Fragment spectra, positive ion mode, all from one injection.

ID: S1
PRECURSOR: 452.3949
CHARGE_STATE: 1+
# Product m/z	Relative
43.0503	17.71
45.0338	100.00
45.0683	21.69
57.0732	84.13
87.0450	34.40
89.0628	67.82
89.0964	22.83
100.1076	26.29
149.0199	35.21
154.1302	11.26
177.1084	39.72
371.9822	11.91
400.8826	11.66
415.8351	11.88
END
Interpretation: Main product ions: 89.0964 C5H13O+, 45.0338 C2H5O+. C24H54NO6+; most likely C24H50O6 as [M+NH4]+. No structure assigned. Some main peaks are unassigned, so the spectrum may be mixed. Retention time: 2.9 min.

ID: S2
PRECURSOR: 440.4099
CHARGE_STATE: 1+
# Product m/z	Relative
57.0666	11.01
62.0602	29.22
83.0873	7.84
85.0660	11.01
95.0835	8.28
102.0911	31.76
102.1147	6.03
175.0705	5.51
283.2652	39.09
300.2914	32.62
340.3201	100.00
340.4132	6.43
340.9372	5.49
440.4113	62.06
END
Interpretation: Small ions: 102.0911 C5H12NO+, 62.0602 C2H8NO+. Retention time: 2.9 min.

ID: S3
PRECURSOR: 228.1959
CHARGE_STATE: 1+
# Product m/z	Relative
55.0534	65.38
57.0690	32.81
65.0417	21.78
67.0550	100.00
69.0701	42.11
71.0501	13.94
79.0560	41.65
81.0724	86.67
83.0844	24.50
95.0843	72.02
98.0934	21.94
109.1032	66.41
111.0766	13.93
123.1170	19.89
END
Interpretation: Ion formula C13H26NO2+; adduct and structure open. A better scan would help confirm this. Retention time: 3.0 min.

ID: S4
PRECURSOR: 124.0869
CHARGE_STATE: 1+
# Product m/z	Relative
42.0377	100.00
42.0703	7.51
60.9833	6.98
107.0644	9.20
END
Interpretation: C6H10N3+; most likely C6H9N3 as [M+H]+. No structure assigned. Some main peaks are unassigned, so the spectrum may be mixed. Retention time: 3.0 min.

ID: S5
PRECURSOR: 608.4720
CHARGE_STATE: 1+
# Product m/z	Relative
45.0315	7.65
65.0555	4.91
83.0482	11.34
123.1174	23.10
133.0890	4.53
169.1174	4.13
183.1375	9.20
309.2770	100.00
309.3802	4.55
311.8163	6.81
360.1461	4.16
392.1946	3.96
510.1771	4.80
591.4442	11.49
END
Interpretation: Mass differences fit NH3 to 591.4442. C32H66NO9+; most likely C32H62O9 as [M+NH4]+. No structure assigned. A better scan would help confirm this. Confidence 0.89. Retention time: 3.1 min.
Candidates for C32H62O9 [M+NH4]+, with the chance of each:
- CCCCCCCCC=CCCCCCCCC(=O)OCCOCCOCCOCCOCCOCCOCCO (in silico), p=17%
- none of these, p=83%

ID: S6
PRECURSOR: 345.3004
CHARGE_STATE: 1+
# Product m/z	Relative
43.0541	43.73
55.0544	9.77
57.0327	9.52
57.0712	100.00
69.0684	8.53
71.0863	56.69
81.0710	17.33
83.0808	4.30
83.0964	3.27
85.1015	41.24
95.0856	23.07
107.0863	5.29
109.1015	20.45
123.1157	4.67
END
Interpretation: Ion formula C20H41O4+; adduct and structure open. Another ion of the same compound would help confirm this. Retention time: 3.1 min.

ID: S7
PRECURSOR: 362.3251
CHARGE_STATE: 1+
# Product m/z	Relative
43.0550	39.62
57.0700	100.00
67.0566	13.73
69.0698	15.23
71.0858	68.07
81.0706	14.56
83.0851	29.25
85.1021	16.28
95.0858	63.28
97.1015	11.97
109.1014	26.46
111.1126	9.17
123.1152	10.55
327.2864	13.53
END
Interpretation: Mass differences fit H2O + NH3 to 327.2864. Probably MG 17:0, C20H40O4, as [M+NH4]+. Confidence 0.83. Retention time: 3.1 min.

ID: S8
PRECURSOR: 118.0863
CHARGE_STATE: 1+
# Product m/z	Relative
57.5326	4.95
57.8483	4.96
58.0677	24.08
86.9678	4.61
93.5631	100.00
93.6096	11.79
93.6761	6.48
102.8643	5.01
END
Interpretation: Ion formula C5H12NO2+; adduct and structure open. Some main peaks are unassigned, so the spectrum may be mixed. Retention time: 3.2 min.

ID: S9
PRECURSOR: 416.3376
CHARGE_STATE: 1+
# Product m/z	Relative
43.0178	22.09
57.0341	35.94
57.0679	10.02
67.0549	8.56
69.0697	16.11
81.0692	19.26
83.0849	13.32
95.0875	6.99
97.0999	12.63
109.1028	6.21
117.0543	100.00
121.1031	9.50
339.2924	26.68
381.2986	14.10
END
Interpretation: Mass differences fit H2O + NH3 to 381.2986. Ion formula probably C23H46NO5+. A better scan would help confirm this. Confidence 0.72. Retention time: 3.2 min.

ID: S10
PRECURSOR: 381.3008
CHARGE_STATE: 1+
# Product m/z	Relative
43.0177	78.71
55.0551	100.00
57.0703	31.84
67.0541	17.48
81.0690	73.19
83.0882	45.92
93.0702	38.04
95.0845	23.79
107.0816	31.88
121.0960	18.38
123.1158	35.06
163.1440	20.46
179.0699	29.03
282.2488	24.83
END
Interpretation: Peaks explained: 123.1158 C9H15+, 93.0702 C7H9+, 81.0690 C6H9+, 43.0177 C2H3O+. Ion formula probably C23H41O4+. Confidence 0.78. Retention time: 3.2 min.

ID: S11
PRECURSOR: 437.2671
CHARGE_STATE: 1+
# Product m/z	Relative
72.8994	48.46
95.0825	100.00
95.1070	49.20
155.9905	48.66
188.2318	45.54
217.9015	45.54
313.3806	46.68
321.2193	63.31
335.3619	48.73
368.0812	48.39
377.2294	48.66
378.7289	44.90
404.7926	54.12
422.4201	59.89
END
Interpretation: Ion formula probably C23H42KO5+. Another ion of the same compound would help confirm this. Some main peaks are unassigned, so the spectrum may be mixed. Retention time: 3.2 min.

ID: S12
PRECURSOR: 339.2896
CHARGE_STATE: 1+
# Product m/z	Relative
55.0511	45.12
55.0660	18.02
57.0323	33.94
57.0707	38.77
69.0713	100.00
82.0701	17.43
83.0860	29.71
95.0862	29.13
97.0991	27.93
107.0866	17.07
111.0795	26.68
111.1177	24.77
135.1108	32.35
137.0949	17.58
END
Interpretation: Ion formula C21H39O3+; adduct and structure open. Retention time: 3.2 min.

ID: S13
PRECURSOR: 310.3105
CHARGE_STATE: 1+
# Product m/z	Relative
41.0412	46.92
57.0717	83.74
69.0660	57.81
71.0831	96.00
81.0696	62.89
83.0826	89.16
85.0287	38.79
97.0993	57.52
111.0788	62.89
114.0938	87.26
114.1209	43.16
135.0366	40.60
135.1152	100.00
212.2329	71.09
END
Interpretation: Ion formula probably C20H40NO+. Some main peaks are unassigned, so the spectrum may be mixed. Retention time: 3.3 min.

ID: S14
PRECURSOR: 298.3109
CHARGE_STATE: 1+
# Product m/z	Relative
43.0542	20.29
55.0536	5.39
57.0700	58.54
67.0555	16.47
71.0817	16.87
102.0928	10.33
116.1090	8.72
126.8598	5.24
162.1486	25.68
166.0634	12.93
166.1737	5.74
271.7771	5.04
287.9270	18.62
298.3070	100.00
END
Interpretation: Small ions: 57.0700 C4H9+, 55.0536 C4H7+, 43.0542 C3H7+. Retention time: 3.3 min.

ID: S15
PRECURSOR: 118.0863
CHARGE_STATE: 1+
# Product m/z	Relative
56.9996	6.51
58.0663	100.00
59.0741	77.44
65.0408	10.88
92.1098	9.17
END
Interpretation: Ion formula C5H12NO2+; adduct and structure open. Retention time: 3.3 min.

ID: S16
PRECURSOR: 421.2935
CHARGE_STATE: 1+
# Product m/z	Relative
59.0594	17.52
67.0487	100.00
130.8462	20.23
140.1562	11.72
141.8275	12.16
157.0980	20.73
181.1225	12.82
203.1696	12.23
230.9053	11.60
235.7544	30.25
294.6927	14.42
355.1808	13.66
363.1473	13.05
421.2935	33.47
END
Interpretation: Ion formula probably C23H42NaO5+. Another ion of the same compound would help confirm this. Some main peaks are unassigned, so the spectrum may be mixed. Retention time: 3.4 min.

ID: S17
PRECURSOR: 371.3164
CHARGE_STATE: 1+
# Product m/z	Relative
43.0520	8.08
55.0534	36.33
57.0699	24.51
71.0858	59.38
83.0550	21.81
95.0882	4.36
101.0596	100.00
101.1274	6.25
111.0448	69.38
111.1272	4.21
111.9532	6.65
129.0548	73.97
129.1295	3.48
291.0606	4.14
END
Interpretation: Ion formula C22H43O4+; adduct and structure open. A better scan would help confirm this. Confidence 0.94. Retention time: 3.5 min.

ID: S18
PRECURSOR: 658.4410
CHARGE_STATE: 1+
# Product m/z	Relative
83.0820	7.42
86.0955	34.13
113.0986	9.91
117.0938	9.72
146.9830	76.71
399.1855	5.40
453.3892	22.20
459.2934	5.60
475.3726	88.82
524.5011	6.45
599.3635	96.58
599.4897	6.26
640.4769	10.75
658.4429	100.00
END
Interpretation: Mass differences fit C3H9N to 599.3635. Assigned ions: 599.3635 C30H57NaO8P+, 475.3726 C28H52NaO4+, 146.9830 C4H4O4P+, 86.0955 C5H12N+. Probably PC 25:0, C33H66NO8P, as [M+Na]+. Confidence 0.74. Retention time: 3.6 min.

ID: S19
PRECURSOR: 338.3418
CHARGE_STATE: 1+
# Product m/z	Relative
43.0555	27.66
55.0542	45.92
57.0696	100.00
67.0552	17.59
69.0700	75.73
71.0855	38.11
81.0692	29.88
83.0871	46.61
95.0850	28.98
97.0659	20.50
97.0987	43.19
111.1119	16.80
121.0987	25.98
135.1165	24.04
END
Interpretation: C22H44NO+; most likely C22H43NO as [M+H]+. No structure assigned. A better scan would help confirm this. Confidence 0.76. Retention time: 3.7 min.

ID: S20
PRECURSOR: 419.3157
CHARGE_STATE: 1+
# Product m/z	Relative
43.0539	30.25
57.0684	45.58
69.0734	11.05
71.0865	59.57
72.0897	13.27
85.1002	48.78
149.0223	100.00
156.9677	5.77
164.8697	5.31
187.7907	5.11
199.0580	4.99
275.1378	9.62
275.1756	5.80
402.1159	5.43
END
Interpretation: C26H43O4+; most likely C26H42O4 as [M+H]+. No structure assigned. A better scan would help confirm this. Confidence 0.90. Retention time: 3.8 min.
Candidates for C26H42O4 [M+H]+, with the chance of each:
- Bis(3,5,5-trimethylhexyl) phthalate, CC(CCOC(=O)c1ccccc1C(=O)OCCC(C)CC(C)(C)C)CC(C)(C)C, p=14%
- Diisononyl phthalate, CC(C)CCCCCCOC(=O)c1ccccc1C(=O)OCCCCCCC(C)C, p=4%
- none of these, p=82%

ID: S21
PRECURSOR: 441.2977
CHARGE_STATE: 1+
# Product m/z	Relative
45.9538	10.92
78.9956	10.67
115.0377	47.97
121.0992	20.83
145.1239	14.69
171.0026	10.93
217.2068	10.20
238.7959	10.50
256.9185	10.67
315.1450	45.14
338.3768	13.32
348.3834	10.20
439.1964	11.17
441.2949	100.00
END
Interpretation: Ion formula C26H42NaO4+; adduct and structure open. Another ion of the same compound would help confirm this. Retention time: 3.9 min.

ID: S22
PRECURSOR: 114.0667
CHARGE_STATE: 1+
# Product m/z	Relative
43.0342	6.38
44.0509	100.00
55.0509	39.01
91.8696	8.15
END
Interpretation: Ion formula C4H8N3O+; adduct and structure open. A better scan would help confirm this. Retention time: 4.1 min.

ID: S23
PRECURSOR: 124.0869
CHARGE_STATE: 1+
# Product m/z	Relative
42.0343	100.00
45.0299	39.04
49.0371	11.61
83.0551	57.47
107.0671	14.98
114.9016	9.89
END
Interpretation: Ion formula C6H10N3+; adduct and structure open. A better scan would help confirm this. Retention time: 4.1 min.

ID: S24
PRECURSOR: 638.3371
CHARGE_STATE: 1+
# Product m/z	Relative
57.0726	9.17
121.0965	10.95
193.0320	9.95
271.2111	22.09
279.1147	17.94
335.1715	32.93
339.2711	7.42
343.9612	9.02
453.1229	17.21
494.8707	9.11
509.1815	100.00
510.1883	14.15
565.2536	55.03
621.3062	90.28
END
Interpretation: Mass differences fit NH3 to 621.3062. Small ions: 121.0965 C4H13N2O2+. Retention time: 4.2 min.

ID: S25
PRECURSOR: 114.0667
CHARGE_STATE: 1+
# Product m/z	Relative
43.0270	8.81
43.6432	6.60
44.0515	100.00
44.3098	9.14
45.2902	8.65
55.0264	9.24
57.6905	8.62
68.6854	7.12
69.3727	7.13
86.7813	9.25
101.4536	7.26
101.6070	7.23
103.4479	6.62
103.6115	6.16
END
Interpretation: Ion formula C4H8N3O+; adduct and structure open. A better scan would help confirm this. Some main peaks are unassigned, so the spectrum may be mixed. Retention time: 4.3 min.

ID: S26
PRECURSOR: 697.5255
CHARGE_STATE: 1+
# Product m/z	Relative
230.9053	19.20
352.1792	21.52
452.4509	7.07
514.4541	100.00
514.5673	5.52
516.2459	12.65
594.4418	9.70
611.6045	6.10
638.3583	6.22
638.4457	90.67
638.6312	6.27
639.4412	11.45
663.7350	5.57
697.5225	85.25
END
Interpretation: Ion formula probably C37H75N2NaO6P+. A better scan would help confirm this. Retention time: 4.3 min.

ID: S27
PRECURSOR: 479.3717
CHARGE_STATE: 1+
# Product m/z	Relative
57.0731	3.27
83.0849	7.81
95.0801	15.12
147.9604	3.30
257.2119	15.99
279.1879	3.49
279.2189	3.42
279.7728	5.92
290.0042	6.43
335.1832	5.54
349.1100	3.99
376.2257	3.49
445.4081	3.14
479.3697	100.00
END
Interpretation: Ion formula C27H52NaO5+; adduct and structure open. Another ion of the same compound would help confirm this. Retention time: 4.3 min.

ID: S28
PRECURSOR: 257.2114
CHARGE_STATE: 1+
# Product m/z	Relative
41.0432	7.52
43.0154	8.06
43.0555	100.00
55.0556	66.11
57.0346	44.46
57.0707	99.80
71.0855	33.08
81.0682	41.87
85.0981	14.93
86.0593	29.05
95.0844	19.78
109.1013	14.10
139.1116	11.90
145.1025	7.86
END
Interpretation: Peaks explained: 139.1116 C9H15O+, 109.1013 C8H13+, 95.0844 C7H11+, 71.0855 C5H11+. C15H29O3+; most likely C15H28O3 as [M+H]+. No structure assigned. Retention time: 4.3 min.

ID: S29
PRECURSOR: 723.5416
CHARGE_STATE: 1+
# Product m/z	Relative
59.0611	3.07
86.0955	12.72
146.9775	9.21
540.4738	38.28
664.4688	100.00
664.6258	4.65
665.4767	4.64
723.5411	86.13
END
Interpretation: Ion formula probably C39H77N2NaO6P+. Retention time: 4.4 min.

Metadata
Preparation in this study: Urine frozen at -80 C; analysed by Q-TOF LC-MS/MS in positive mode; pooled group samples injected at two volumes.
Sample: run type: pooled QC; method: Q-TOF LC-MS/MS positive mode
Study: Metabolomics Workbench ST000329 - GNPS - Minimal change disease and focal segmental sclerosis in urine
